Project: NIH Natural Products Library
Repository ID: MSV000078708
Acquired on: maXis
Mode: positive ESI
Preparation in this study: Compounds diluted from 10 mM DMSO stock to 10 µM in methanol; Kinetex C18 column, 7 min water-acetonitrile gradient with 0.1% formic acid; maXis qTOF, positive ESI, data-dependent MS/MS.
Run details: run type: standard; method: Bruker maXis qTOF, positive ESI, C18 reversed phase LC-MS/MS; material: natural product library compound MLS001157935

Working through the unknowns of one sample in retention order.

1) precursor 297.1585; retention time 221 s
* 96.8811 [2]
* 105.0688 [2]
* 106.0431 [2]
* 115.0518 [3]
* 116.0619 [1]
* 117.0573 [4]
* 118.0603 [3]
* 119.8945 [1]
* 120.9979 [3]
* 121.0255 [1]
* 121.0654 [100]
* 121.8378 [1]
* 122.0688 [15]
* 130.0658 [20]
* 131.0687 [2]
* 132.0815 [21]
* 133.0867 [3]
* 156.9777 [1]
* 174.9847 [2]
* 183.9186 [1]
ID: [M+H]+ of C18H20N2O2, probably COc1ccc(CNC(=O)C2Cc3ccccc3CN2)cc1.
Possible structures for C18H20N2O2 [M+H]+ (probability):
COc1ccc(CNC(=O)C2Cc3ccccc3CN2)cc1: 0.70
COc1ccccc1CNC(=O)C1Cc2ccccc2CN1: 0.07
something else: 0.23
Assigned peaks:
m/z 121.0654 C8H9O+ methoxybenzyl
m/z 130.0658 C9H8N+
m/z 132.0815 C9H10N+ (*C1Cc2ccccc2CN1)

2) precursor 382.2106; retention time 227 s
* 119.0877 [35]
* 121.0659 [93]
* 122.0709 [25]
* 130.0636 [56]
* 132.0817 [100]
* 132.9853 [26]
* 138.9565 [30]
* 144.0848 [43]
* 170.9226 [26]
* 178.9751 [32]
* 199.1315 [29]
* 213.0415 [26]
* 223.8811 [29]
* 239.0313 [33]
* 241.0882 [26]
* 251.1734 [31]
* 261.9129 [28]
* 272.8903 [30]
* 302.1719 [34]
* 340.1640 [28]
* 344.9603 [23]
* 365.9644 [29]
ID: Best ion formula, uncertain: C22H28N3O3+.

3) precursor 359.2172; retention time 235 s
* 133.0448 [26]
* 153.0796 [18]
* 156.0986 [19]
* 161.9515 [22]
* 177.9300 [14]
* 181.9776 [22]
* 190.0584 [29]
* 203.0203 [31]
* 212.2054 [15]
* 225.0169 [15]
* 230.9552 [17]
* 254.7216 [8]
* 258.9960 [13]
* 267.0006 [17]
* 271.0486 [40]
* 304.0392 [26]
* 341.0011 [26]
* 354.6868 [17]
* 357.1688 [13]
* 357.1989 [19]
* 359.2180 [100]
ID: Composition C20H32NaO4+; not identified further. Another ion of the same compound would help confirm this. Some main peaks are unassigned, so the spectrum may be mixed.

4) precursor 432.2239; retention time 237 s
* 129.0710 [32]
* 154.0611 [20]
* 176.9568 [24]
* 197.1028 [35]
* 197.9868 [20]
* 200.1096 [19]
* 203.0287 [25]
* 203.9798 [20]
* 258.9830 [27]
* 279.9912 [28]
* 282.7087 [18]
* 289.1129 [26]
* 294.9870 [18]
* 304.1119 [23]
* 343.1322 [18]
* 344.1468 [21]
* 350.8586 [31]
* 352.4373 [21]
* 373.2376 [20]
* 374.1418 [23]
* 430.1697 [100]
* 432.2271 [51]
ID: Composition C24H31N3NaO3+; not identified further. Another ion of the same compound would help confirm this. Some main peaks are unassigned, so the spectrum may be mixed.

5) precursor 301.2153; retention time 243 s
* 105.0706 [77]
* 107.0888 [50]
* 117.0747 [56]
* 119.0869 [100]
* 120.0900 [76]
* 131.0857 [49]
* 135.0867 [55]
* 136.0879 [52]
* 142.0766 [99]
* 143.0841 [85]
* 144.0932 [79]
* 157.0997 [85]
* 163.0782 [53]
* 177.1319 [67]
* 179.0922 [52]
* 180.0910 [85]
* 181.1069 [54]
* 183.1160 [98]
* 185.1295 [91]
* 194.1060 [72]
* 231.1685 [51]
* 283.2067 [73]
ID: Composition C20H29O2+; not identified further. Some main peaks are unassigned, so the spectrum may be mixed.

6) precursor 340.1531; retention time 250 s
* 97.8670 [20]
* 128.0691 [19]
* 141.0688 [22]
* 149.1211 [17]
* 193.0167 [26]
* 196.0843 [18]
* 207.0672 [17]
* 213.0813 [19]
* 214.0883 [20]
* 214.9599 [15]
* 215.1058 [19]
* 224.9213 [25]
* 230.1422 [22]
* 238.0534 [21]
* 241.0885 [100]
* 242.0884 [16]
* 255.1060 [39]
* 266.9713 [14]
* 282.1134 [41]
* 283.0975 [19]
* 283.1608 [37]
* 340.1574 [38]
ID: C20H22NO4+; most likely C20H21NO4 as [M+H]+. No structure assigned.
Assigned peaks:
m/z 128.0691 C6H10NO2+
m/z 141.0688 C11H9+
m/z 207.0672 C11H11O4+
m/z 214.0883 C13H12NO2+
m/z 215.1058 C14H15O2+
m/z 241.0885 C15H13O3+ (C5H9NO lost)
m/z 282.1134 C17H16NO3+ (C3H6O lost)
m/z 283.0975 C17H15O4+ (C3H7N lost)
m/z 340.1574 C20H22NO4+ precursor

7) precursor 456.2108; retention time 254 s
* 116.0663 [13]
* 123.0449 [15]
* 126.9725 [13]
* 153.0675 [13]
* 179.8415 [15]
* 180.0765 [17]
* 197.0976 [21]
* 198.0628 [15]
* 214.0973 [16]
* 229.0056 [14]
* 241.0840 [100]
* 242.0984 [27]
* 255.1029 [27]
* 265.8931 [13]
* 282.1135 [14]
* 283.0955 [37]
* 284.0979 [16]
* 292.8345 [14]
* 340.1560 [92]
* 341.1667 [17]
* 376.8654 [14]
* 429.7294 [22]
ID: Candidate ion formulas, none certain: C24H30N3O6+, score 0.12. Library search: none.

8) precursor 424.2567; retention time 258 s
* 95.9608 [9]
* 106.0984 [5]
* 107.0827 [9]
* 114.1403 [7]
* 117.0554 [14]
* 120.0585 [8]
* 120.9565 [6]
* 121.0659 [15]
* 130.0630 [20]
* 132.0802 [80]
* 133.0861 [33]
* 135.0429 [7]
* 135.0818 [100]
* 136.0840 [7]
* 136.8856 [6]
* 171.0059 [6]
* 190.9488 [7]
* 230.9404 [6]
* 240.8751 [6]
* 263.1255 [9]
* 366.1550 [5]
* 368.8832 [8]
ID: Best ion formula, uncertain: C25H34N3O3+.
Assigned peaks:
m/z 106.0984 C3H12N3O+
m/z 107.0827 C3H11N2O2+
m/z 117.0554 C5H9O3+
m/z 121.0659 C8H9O+
m/z 132.0802 C9H10N+
m/z 135.0818 C9H11O+

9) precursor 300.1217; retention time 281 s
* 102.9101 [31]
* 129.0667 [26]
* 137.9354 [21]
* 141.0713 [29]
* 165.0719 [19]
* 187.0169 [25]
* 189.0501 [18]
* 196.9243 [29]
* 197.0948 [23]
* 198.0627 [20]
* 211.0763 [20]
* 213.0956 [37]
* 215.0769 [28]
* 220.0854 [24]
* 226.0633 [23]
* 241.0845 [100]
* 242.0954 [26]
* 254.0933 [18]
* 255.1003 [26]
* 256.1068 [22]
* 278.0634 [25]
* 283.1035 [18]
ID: Best ion formula, uncertain: C17H18NO4+.

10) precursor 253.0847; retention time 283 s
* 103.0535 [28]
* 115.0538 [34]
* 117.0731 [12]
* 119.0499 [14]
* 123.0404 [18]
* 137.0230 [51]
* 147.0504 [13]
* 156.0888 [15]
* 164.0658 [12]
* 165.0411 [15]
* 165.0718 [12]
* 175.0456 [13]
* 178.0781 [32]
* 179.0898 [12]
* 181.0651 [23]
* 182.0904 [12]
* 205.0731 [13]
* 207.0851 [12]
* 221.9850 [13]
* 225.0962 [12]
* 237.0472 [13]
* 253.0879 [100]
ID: C16H13O3+; most likely C16H12O3 as [M+H]+. No structure assigned.

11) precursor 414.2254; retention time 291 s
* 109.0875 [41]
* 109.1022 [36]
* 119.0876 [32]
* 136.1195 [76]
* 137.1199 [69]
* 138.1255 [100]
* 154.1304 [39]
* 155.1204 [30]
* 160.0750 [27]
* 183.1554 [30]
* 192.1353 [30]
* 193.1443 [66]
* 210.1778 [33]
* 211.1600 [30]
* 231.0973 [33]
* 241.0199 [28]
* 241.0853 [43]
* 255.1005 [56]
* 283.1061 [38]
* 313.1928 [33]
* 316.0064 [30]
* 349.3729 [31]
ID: Best ion formula, uncertain: C24H32NO5+. Some main peaks are unassigned, so the spectrum may be mixed.

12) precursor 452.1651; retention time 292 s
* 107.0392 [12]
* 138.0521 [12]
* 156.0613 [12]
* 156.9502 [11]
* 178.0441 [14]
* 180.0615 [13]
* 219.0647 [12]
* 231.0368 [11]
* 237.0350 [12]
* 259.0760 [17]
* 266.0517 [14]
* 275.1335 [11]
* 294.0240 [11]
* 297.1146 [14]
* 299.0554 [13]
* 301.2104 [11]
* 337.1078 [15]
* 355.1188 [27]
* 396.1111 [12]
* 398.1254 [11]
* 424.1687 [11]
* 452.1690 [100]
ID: Composition C23H27NNaO7+; not identified further. Another ion of the same compound would help confirm this.

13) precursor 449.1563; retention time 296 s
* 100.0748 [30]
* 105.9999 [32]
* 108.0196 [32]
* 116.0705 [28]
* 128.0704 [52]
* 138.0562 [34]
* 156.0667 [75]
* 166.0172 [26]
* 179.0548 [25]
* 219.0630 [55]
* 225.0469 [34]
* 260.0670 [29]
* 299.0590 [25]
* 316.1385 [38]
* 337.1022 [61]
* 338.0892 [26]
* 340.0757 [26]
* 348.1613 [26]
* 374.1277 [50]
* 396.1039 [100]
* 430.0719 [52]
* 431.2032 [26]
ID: Losses from the precursor: C2H5NO2 to 374.1277. Fragments with one fitting formula: 116.0705 C5H10NO2+. Formula: undetermined. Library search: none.

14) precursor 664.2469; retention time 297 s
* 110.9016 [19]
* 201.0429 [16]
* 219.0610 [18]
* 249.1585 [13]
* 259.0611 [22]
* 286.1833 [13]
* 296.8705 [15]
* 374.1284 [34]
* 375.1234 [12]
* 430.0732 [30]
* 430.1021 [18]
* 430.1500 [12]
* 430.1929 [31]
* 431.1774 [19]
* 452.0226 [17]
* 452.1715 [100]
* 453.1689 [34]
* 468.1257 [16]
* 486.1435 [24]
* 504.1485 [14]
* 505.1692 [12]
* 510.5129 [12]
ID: Candidate ion formulas, none certain: C32H39N3NaO11+, score 0.09. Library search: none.

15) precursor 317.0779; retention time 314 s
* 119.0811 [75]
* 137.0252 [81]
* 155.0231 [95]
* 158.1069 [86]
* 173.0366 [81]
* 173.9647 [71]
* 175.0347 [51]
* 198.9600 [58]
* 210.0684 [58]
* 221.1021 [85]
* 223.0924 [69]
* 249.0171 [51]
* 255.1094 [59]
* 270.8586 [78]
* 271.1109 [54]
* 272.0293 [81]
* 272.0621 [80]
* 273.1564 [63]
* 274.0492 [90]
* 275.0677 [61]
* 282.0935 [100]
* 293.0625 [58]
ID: Best ion formula, uncertain: C18H14NaO4+. Another ion of the same compound would help confirm this. Some main peaks are unassigned, so the spectrum may be mixed.
